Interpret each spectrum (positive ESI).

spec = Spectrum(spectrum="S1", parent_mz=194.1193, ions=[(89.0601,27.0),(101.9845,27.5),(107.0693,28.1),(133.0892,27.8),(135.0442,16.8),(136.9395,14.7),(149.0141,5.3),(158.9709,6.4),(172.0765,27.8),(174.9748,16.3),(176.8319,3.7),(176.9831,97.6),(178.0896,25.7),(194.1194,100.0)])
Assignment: Tentative composition C11H16NO2+. A better scan would help confirm this. Some main peaks are unassigned, so the spectrum may be mixed. RT = 282 s

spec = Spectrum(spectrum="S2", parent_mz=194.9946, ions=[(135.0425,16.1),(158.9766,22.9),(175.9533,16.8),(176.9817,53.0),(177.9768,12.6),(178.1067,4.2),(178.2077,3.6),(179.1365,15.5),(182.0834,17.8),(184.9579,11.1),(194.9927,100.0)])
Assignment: Likely inorganic or metal-containing ion. A better scan would help confirm this. Confidence 0.77. RT = 284 s

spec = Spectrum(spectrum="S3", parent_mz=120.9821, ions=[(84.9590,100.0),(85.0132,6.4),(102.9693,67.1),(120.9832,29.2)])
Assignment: Likely inorganic or metal-containing ion. A better scan would help confirm this. Confidence 0.76. RT = 297 s

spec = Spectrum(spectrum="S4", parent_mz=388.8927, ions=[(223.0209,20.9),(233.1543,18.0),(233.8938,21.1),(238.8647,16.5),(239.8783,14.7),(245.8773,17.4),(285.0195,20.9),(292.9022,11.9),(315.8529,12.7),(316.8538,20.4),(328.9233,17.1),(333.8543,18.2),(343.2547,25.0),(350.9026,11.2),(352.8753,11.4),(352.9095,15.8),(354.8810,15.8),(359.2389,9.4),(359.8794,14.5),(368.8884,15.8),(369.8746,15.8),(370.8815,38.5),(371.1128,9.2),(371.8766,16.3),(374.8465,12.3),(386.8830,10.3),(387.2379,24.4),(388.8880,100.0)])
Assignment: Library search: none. No formula scored well. Neutral losses: H2O to 370.8815, HF to 368.8884. RT = 299 s

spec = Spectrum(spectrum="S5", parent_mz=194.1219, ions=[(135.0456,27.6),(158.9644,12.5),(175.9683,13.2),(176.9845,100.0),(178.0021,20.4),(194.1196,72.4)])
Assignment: Likely inorganic or metal-containing ion. A better scan would help confirm this. Confidence 0.76. RT = 301 s

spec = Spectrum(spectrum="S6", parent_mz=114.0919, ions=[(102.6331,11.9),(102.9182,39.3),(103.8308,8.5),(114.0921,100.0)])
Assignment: Tentative composition C6H12NO+. Another ion of the same compound would help confirm this. RT = 303 s

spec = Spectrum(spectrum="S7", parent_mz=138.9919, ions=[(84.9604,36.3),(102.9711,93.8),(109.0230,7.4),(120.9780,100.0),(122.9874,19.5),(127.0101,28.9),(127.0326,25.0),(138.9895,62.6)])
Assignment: Reads as calcium adduct ion (CaCH7O5+). Confidence 0.79. RT = 304 s

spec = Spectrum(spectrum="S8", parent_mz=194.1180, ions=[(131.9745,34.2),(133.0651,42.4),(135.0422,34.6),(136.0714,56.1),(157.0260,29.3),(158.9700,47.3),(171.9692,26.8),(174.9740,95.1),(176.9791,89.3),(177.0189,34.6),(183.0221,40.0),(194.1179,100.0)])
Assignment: Tentative composition C11H16NO2+. Some main peaks are unassigned, so the spectrum may be mixed. RT = 306 s

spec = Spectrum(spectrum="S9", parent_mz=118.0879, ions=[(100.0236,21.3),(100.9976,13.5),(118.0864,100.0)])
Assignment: Tentative composition C5H12NO2+. RT = 319 s

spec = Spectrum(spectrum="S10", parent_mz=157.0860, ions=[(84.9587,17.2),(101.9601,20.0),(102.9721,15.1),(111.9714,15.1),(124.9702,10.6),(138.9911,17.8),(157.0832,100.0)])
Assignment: Likely inorganic or metal-containing ion. A better scan would help confirm this. Confidence 0.57. RT = 323 s

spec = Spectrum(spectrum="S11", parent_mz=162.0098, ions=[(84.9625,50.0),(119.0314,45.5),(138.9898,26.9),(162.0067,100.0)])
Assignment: Likely inorganic or metal-containing ion. A better scan would help confirm this. Confidence 0.67. RT = 327 s

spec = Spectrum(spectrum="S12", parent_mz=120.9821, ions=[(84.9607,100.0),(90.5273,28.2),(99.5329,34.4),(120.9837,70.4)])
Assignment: Likely inorganic or metal-containing ion. A better scan would help confirm this. Confidence 0.77. RT = 330 s

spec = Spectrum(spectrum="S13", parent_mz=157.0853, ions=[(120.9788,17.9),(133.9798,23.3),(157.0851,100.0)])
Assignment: Likely inorganic or metal-containing ion. A better scan would help confirm this. Confidence 0.78. RT = 331 s

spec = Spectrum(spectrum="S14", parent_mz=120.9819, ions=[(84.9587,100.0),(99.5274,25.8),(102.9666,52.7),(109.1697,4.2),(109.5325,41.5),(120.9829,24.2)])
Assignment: Likely inorganic or metal-containing ion. A better scan would help confirm this. Confidence 0.78. RT = 333 s

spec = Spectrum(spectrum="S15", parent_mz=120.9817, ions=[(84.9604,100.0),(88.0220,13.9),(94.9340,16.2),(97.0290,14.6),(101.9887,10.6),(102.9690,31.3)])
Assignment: Reads as calcium adduct ion (CaCH5O4+). A better scan would help confirm this. Confidence 0.79. RT = 335 s

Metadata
Mass spectrometer: maXis
Method: C18 reverse phase, ESI positive, maXis
Run type: blank
Title: Shiseido skin samples
MassIVE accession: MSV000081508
